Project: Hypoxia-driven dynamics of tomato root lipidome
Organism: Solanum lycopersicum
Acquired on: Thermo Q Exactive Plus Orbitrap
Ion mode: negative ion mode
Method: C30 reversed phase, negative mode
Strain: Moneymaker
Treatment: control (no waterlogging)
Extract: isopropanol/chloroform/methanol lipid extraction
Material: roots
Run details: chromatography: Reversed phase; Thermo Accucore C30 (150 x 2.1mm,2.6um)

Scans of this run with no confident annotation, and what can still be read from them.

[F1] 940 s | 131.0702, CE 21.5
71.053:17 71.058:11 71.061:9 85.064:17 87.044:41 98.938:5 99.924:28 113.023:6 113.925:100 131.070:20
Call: No confident formula. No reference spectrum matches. The spectrum may be mixed.

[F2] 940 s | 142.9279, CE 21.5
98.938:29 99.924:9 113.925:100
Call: Reads as inorganic or metal-containing ion. Estimated probability 0.80.

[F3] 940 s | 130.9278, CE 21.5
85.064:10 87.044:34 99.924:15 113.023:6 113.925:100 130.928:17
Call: Reads as inorganic or metal-containing ion. Estimated probability 0.80. The spectrum may be mixed.

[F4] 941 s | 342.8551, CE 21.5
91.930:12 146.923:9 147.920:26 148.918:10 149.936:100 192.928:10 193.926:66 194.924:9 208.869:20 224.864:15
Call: Reads as inorganic or metal-containing ion. Estimated probability 0.80.

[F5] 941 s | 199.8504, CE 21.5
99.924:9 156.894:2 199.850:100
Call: Reads as inorganic or metal-containing ion. This scan alone may not settle the call. Estimated probability 0.78.

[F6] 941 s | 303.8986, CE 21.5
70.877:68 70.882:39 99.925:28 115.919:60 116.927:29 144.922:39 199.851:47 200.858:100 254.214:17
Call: Reads as inorganic or metal-containing ion. Estimated probability 0.80.

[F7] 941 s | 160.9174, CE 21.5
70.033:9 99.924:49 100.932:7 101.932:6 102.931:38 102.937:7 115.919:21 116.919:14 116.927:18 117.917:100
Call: Reads as inorganic or metal-containing ion. Estimated probability 0.80. The spectrum may be mixed.

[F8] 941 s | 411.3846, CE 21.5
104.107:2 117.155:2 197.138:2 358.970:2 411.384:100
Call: Best ion formula, uncertain: C26H51O3-.

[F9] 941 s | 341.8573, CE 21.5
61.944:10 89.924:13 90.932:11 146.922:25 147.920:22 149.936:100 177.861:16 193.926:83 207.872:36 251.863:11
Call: Reads as inorganic or metal-containing ion. Estimated probability 0.80.

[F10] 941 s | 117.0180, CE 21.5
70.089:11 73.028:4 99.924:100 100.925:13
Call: Reads as inorganic or metal-containing ion. Estimated probability 0.80. The spectrum may be mixed.

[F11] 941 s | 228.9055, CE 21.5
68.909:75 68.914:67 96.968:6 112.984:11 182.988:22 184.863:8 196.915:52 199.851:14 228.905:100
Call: Reads as inorganic or metal-containing ion. Estimated probability 0.80.

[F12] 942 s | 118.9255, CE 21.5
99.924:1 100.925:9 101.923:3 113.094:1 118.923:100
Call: Reads as inorganic or metal-containing ion. Estimated probability 0.80.

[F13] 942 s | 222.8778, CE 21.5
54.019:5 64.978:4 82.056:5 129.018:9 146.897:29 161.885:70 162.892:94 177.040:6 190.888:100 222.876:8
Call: Reads as inorganic or metal-containing ion. Estimated probability 0.80.

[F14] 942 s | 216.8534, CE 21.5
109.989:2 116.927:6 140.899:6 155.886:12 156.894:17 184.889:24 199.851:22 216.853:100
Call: Reads as inorganic or metal-containing ion. Estimated probability 0.80.

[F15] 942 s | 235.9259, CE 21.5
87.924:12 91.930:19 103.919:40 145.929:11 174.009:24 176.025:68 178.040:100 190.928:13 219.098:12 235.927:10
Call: Reads as inorganic or metal-containing ion. Estimated probability 0.80. The spectrum may be mixed.
